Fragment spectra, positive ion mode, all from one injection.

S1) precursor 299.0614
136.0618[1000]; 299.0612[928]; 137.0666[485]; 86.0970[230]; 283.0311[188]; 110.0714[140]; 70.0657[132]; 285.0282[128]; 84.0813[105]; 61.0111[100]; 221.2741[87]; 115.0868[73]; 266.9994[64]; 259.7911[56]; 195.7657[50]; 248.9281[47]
Fragments with one fitting formula: 136.0618 C5H6N5+, 110.0714 C5H8N3+, 86.0970 C5H12N+, 84.0813 C5H10N+, 70.0657 C4H8N+. Formula: undetermined. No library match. Elutes at 0.5 min.

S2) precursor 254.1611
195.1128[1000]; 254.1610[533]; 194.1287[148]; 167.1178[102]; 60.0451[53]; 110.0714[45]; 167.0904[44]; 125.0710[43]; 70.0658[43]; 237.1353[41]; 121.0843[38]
[M+H]+ of C11H19N5O2; a weak lead is Verpacamide A, NC(N)=NCCCC1NC(=O)C2CCCN2C1=O or something close to it. Likely class: Carboxylic acids and derivatives. Confidence 0.59. Elutes at 0.5 min.
Possible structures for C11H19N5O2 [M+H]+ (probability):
Verpacamide A, NC(N)=NCCCC1NC(=O)C2CCCN2C1=O (0.59)
not listed (0.41)
Fragment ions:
254.1610 C11H20N5O2+ precursor
237.1353 C11H17N4O2+ loss of NH3
195.1128 C10H15N2O2+ loss of CH5N3
194.1287 C10H16N3O+ loss of CH4N2O
167.1178 C9H15N2O+ loss of C2H5N3O
125.0710 C6H9N2O+
110.0714 C5H8N3+
70.0658 C4H8N+
60.0451 C2H6NO+

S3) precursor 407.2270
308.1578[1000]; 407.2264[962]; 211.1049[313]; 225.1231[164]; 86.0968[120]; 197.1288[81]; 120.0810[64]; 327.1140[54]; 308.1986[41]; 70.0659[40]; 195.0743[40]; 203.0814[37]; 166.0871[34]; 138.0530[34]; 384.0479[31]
Fragments with one fitting formula: 120.0810 C8H10N+, 86.0968 C5H12N+. Formula: undetermined. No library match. Elutes at 0.4 min.

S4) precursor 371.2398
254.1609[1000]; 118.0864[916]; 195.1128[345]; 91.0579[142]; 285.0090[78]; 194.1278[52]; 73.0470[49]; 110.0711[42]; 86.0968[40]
Fragments with one fitting formula: 118.0864 C5H12NO2+. Formula: undetermined. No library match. Elutes at 0.4 min.

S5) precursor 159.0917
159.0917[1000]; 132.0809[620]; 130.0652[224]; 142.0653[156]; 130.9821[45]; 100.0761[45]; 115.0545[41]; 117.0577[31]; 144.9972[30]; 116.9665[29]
Likely formula C10H10N2 ([M+H]+, ion C10H11N2+). Confidence 0.80. Elutes at 0.4 min.
Possible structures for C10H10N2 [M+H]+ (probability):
1,2,3,4-tetrahydropyrrolo[2,3-b]indole, c1ccc2c3c([nH]c2c1)NCC3 (0.15)
not listed (0.85)
Fragment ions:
159.0917 C10H11N2+ precursor
142.0653 C10H8N+ loss of NH3
132.0809 C9H10N+ loss of HCN
130.0652 C9H8N+ loss of CH3N
115.0545 C9H7+ loss of CH4N2

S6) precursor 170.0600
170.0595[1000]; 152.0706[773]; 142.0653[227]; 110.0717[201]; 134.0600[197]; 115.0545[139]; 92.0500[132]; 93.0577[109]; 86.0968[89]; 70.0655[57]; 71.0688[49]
Ion formula C11H8NO+; adduct and structure open. Elutes at 0.3 min.

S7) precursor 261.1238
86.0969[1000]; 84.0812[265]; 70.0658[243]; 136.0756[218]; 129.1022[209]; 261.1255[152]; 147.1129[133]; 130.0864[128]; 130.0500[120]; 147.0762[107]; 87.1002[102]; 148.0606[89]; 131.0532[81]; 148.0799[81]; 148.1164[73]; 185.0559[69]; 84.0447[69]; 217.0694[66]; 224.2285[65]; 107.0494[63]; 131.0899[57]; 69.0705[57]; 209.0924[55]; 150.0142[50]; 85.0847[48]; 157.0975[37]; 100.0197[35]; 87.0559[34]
[M+H]+ of C14H16N2O3; probably cyclo(tyrosyl-prolyl), O=C1NC(Cc2ccc(O)cc2)C(=O)N2CCCC12 or a near isomer. This scan alone may not settle the call. Confidence 0.83. Elutes at 0.2 min.
Possible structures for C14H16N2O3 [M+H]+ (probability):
cyclo(tyrosyl-prolyl), O=C1NC(Cc2ccc(O)cc2)C(=O)N2CCCC12 (0.45)
not listed (0.55)
Fragment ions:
261.1255 C14H17N2O3+ precursor
209.0924 C10H13N2O3+ loss of C4H4
147.0762 C5H11N2O3+
136.0756 C8H10NO+
130.0864 C6H12NO2+
130.0500 C5H8NO3+
129.1022 C6H13N2O+
107.0494 C7H7O+
86.0969 C5H12N+
84.0812 C5H10N+
84.0447 C4H6NO+
70.0658 C4H8N+
69.0705 C5H9+

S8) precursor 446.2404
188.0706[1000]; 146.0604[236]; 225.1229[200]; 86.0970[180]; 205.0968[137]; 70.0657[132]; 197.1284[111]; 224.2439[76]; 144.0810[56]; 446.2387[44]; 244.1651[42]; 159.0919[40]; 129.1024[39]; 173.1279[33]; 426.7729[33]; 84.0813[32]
Likely formula C22H31N5O5 ([M+H]+, ion C22H32N5O5+). Confidence 0.97. Elutes at 0.4 min.
Possible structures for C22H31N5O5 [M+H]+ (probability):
CC(C)CC(NC(=O)C(N)CCC(N)=O)C(=O)NC(Cc1c[nH]c2ccccc12)C(=O)O (0.25)
CCC(C)C(NC(=O)C(N)CCC(N)=O)C(=O)NC(Cc1c[nH]c2ccccc12)C(=O)O (0.06)
CC(C)CC(N)C(=O)NC(CCC(N)=O)C(=O)NC(Cc1c[nH]c2ccccc12)C(=O)O (0.05)
not listed (0.64)
Fragment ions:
446.2387 C22H32N5O5+ precursor
244.1651 C11H22N3O3+
205.0968 C11H13N2O2+
197.1284 C10H17N2O2+
188.0706 C11H10NO2+
146.0604 C9H8NO+
144.0810 C10H10N+
86.0970 C5H12N+
70.0657 C4H8N+

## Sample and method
Organisms in the study include: Botrytis cinerea, Bacillus subtilis
MS platform: Q Exactive HF
Sample: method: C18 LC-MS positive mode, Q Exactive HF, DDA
Data set: Botrytis-Bacillus - Interaction
